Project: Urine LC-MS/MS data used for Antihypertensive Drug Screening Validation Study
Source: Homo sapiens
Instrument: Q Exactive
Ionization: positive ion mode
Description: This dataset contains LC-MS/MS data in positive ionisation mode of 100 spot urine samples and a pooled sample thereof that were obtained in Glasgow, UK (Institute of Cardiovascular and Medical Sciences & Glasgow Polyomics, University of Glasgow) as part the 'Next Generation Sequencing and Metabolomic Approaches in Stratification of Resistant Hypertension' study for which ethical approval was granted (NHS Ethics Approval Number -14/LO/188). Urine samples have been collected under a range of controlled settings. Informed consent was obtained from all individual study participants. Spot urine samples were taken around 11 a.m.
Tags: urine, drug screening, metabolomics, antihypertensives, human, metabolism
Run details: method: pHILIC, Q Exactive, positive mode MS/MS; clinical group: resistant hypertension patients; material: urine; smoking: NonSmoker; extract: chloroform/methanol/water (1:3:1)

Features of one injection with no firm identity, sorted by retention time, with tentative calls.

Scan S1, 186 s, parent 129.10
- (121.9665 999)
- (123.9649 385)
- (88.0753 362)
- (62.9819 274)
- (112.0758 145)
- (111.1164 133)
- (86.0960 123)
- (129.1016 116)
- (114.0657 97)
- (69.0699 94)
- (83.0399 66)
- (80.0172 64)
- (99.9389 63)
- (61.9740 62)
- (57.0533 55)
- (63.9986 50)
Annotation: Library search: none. Formula: undetermined. Small ions: 88.0753 C4H10NO+, 86.0960 C5H12N+.

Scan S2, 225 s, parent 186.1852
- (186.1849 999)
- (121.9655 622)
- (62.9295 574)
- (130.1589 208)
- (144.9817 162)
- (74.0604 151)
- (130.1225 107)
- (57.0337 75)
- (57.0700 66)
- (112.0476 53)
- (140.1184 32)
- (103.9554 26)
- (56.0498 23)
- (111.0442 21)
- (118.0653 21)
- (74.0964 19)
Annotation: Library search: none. Formula: undetermined. Small ions: 130.1589 C8H20N+, 130.1225 C7H16NO+, 74.0604 C3H8NO+, 57.0700 C4H9+, 57.0337 C3H5O+.

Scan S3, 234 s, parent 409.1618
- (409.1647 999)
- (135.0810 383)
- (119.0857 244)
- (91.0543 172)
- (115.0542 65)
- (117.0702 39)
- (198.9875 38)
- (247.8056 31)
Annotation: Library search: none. Formula: undetermined. Small ions: 119.0857 C9H11+, 117.0702 C9H9+, 115.0542 C9H7+, 91.0543 C7H7+. Possible markers: 91.0543 (benzyl or tropylium).

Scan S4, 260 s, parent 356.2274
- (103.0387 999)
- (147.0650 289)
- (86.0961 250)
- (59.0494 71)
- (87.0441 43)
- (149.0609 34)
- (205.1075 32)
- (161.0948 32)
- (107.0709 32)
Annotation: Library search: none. Formula: undetermined. Small ions: 147.0650 C6H11O4+, 103.0387 C4H7O3+, 86.0961 C5H12N+, 59.0494 C3H7O+. Possible markers: 86.0961 (leucine or isoleucine immonium).

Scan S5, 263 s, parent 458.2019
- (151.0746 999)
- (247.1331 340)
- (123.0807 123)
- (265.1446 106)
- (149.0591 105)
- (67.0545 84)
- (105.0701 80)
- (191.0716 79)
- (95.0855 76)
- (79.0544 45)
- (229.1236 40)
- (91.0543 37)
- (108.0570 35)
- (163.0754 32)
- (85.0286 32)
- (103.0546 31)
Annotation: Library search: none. Formula: undetermined. Small ions: 123.0807 C8H11O+, 105.0701 C8H9+, 95.0855 C7H11+, 67.0545 C5H7+.

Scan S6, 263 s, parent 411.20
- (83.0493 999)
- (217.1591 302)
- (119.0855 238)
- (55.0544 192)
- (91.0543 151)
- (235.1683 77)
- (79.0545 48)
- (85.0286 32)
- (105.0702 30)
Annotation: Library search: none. Formula: undetermined. Small ions: 119.0855 C9H11+, 91.0543 C7H7+, 83.0493 C5H7O+, 55.0544 C4H7+. Possible markers: 91.0543 (benzyl or tropylium).

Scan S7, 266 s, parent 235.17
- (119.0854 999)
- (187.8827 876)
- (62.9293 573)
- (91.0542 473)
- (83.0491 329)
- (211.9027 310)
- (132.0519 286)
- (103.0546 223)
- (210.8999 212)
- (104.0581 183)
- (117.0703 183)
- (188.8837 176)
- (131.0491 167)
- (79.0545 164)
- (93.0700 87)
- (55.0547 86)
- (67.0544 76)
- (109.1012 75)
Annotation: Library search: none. Formula: undetermined. Small ions: 119.0854 C9H11+, 117.0703 C9H9+, 109.1012 C8H13+, 103.0546 C8H7+, 93.0700 C7H9+, 91.0542 C7H7+, 83.0491 C5H7O+, 79.0545 C6H7+, 67.0544 C5H7+, 55.0547 C4H7+. Possible markers: 91.0542 (benzyl or tropylium).

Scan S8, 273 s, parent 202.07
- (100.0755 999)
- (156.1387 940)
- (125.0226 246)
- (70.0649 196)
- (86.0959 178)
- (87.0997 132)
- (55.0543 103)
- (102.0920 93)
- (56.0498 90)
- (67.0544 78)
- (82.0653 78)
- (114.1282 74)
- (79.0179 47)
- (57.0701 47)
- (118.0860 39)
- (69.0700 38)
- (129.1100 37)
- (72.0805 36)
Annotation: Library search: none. Formula: undetermined. Small ions: 100.0755 C5H10NO+, 82.0653 C5H8N+, 70.0649 C4H8N+, 67.0544 C5H7+, 56.0498 C3H6N+, 55.0543 C4H7+. Possible markers: 70.0649 (proline immonium).

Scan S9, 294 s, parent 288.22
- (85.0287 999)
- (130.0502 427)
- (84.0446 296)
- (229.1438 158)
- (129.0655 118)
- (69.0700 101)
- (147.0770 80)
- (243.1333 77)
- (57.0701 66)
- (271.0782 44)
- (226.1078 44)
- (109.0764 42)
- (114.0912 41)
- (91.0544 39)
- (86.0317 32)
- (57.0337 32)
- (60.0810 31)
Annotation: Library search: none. Formula: undetermined. Small ions: 85.0287 C4H5O2+, 84.0446 C4H6NO+, 69.0700 C5H9+, 57.0701 C4H9+. Possible markers: 85.0287 (the acylcarnitine marker), 84.0446 (glutamate or glutamine fragment).

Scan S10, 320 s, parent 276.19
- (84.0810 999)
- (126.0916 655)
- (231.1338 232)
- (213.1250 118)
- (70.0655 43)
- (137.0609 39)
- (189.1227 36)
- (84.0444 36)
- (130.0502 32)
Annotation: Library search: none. Formula: undetermined. Small ions: 84.0810 C5H10N+. Possible markers: 84.0810 (lysine or pipecolate immonium).

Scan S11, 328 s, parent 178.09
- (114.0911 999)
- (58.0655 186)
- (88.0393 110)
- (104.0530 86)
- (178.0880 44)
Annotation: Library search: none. Formula: undetermined. Small ions: 114.0911 C6H12NO+, 88.0393 C3H6NO2+, 58.0655 C3H8N+.

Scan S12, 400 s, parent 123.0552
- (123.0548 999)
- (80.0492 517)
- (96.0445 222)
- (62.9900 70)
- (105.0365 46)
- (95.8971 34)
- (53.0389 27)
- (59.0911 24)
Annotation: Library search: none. Formula: undetermined. Small ions: 96.0445 C5H6NO+, 80.0492 C5H6N+, 53.0389 C4H5+.

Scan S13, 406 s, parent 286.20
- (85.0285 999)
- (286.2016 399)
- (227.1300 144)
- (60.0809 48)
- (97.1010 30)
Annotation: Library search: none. Formula: undetermined. Small ions: 85.0285 C4H5O2+. Possible markers: 85.0285 (the acylcarnitine marker).

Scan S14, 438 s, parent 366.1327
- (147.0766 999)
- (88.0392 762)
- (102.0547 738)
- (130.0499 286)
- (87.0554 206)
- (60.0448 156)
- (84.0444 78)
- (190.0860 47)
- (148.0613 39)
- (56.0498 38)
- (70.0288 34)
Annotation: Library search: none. Formula: undetermined. Small ions: 147.0766 C5H11N2O3+, 130.0499 C5H8NO3+, 102.0547 C4H8NO2+, 88.0392 C3H6NO2+, 87.0554 C3H7N2O+, 84.0444 C4H6NO+, 60.0448 C2H6NO+.

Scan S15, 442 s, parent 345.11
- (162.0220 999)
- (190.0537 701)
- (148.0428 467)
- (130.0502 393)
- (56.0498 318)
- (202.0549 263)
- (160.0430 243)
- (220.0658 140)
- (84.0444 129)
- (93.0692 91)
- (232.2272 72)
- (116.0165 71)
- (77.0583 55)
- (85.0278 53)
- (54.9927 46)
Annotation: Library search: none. Formula: undetermined. Small ions: 130.0502 C5H8NO3+, 84.0444 C4H6NO+, 56.0498 C3H6N+.

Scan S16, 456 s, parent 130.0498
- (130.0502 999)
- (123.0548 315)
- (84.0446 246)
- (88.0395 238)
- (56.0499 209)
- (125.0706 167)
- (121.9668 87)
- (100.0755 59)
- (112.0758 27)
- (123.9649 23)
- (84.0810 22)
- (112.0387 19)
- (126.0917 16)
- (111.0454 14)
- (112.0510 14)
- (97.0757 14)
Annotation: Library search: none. Formula: undetermined. Small ions: 88.0395 C3H6NO2+, 84.0446 C4H6NO+, 56.0499 C3H6N+. Possible markers: 84.0446 (glutamate or glutamine fragment).

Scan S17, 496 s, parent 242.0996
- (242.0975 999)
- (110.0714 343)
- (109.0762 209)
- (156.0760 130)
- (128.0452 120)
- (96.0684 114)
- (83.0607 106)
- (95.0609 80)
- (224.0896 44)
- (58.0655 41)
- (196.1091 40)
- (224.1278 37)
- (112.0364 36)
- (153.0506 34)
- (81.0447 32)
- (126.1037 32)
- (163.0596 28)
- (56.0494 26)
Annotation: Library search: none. Formula: undetermined. Small ions: 110.0714 C5H8N3+, 109.0762 C6H9N2+, 83.0607 C4H7N2+, 81.0447 C4H5N2+, 58.0655 C3H8N+, 56.0494 C3H6N+. Possible markers: 110.0714 (histidine immonium).

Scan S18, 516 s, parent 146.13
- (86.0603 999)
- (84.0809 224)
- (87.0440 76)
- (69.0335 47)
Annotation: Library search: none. Formula: undetermined. Small ions: 86.0603 C4H8NO+, 84.0809 C5H10N+. Possible markers: 84.0809 (lysine or pipecolate immonium).

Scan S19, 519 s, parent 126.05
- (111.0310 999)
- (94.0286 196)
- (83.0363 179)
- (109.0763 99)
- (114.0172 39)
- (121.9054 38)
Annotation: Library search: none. Formula: undetermined.

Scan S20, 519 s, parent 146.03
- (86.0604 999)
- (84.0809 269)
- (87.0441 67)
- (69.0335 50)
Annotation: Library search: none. Formula: undetermined.

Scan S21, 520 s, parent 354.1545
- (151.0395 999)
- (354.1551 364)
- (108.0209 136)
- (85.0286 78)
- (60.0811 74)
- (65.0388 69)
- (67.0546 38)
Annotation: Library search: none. Formula: undetermined. Small ions: 85.0286 C4H5O2+, 65.0388 C5H5+, 60.0811 C3H10N+.

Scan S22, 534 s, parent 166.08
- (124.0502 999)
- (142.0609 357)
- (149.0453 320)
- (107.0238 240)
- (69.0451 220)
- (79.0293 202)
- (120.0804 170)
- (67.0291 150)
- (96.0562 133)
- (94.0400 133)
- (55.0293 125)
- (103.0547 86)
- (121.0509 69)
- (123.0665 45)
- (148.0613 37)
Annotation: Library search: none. Formula: undetermined.

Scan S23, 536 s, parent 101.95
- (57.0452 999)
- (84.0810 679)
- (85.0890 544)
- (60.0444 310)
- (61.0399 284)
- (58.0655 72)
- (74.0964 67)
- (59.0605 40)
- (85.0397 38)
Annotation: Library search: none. Formula: undetermined.

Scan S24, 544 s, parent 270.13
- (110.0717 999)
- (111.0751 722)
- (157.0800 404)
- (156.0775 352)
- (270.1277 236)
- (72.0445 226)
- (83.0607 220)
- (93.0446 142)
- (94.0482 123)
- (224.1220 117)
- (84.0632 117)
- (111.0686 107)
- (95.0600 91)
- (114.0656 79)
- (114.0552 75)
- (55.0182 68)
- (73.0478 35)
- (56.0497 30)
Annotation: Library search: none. Formula: undetermined. Small ions: 114.0552 C5H8NO2+, 72.0445 C3H6NO+, 55.0182 C3H3O+.

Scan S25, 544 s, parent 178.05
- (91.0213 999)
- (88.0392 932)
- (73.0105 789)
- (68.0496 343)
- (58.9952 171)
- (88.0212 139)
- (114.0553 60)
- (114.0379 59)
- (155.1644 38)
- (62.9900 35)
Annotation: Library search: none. Formula: undetermined. Small ions: 114.0553 C5H8NO2+, 68.0496 C4H6N+.
